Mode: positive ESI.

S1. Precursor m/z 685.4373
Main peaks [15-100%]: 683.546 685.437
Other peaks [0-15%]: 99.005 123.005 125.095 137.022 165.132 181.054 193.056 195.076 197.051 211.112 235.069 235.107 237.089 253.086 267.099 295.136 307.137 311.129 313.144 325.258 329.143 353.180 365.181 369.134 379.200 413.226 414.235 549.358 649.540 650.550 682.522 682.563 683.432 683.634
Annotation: Tentative composition C42H63NaO4P+. Another ion of the same compound would help confirm this. tR 6.3 min.

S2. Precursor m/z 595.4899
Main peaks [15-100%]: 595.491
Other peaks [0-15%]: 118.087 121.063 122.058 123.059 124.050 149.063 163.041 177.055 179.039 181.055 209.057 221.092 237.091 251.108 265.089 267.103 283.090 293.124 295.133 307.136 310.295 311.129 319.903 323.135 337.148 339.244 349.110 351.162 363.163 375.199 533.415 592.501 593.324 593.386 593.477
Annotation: By mass alone: 124.050 C5H6N3O+, 118.087 C5H12NO2+. tR 6.3 min.

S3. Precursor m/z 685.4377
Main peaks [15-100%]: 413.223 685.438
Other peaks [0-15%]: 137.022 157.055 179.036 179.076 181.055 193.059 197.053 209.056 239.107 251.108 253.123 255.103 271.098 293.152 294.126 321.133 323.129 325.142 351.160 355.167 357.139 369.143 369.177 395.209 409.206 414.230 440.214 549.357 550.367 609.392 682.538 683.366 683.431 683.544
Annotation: Ion formula C42H63NaO4P+; adduct and structure open. Another ion of the same compound would help confirm this. tR 6.3 min.

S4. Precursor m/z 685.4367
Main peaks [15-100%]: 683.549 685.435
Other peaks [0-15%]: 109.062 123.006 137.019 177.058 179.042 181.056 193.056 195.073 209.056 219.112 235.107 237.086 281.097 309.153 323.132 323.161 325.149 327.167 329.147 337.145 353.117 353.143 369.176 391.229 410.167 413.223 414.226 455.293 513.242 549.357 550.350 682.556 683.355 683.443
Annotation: Ion formula C42H63NaO4P+; adduct and structure open. Another ion of the same compound would help confirm this. tR 6.4 min.

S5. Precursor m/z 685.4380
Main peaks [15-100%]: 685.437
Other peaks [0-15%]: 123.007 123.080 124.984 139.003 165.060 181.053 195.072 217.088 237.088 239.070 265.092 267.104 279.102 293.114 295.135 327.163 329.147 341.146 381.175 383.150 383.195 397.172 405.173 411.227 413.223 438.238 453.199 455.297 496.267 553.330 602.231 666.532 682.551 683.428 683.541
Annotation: Tentative composition C42H63NaO4P+. Another ion of the same compound would help confirm this. tR 6.4 min.

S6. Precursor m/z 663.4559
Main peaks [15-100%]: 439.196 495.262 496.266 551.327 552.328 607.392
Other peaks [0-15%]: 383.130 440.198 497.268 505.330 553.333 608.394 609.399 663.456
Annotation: Ion formula C42H64O4P+; adduct and structure open. A better scan would help confirm this. tR 6.6 min.

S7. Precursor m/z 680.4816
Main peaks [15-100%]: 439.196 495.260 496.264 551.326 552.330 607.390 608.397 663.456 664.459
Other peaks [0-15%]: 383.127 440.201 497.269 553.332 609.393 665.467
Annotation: Tentative composition C42H67NO4P+. tR 6.6 min.

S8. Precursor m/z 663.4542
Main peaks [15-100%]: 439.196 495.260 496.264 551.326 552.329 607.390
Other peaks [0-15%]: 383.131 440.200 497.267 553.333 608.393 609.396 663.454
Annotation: Ion formula C42H64O4P+; adduct and structure open. A better scan would help confirm this. Some main peaks are unassigned, so the spectrum may be mixed. tR 6.6 min.

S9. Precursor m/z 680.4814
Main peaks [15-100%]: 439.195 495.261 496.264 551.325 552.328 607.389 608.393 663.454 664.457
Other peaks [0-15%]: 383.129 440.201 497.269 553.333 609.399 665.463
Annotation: Tentative composition C42H67NO4P+. Another ion of the same compound would help confirm this. tR 6.6 min.

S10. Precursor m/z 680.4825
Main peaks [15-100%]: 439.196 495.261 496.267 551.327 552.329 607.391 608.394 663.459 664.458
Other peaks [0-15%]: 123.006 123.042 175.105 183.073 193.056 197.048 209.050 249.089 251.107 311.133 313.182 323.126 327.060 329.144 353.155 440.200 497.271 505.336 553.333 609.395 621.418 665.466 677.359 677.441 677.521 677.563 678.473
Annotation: Likely Tris(2,4-di-tert-butylphenyl)phosphate, CC(C)(C)c1ccc(OP(=O)(Oc2ccc(C(C)(C)C)cc2C(C)(C)C)Oc2ccc(C(C)(C)C)cc2C(C)(C)C)c(C(C)(C)C)c1 (C42H63O4P, [M+NH4]+). tR 6.7 min.

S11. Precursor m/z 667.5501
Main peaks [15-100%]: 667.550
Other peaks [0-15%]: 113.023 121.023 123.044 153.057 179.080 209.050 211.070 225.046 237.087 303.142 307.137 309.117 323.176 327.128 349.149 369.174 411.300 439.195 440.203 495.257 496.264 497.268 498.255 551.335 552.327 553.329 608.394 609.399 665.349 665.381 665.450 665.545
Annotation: By mass alone: 123.044 C7H7O2+, 113.023 C5H5O3+. tR 7.0 min.

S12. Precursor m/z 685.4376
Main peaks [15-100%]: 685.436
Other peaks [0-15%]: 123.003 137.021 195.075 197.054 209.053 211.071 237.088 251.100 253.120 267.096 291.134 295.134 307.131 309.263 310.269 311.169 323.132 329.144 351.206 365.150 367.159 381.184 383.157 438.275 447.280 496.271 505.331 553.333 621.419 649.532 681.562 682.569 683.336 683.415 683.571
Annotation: Ion formula C42H63NaO4P+; adduct and structure open. Another ion of the same compound would help confirm this. tR 7.2 min.

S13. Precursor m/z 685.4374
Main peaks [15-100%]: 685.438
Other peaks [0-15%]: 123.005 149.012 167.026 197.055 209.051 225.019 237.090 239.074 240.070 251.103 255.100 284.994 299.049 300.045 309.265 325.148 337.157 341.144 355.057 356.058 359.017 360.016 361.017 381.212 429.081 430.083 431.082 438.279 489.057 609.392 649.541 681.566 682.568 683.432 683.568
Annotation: Ion formula C42H63NaO4P+; adduct and structure open. Another ion of the same compound would help confirm this. tR 7.3 min.

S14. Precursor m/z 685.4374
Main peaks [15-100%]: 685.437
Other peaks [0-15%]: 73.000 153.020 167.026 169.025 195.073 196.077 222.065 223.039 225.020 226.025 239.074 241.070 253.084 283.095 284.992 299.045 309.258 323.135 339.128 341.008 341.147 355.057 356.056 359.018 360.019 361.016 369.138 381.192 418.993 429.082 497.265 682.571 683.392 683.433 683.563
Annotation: Ion formula C42H63NaO4P+; adduct and structure open. Another ion of the same compound would help confirm this. tR 7.3 min.

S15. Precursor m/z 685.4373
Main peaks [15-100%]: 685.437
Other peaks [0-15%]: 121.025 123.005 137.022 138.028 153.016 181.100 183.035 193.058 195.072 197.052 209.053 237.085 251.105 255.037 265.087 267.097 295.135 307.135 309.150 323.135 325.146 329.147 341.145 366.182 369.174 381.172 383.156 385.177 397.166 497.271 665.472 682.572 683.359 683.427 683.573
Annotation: Ion formula C42H63NaO4P+; adduct and structure open. Another ion of the same compound would help confirm this. tR 7.9 min.

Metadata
Organism or sample type: Pseudo-nitzschia multistriata
MS platform: impact HD
Run details: extract: methanol; C18 solid phase extraction; material: culture supernatant (exometabolome)
Project: Pseudo-nitzschia multistriata
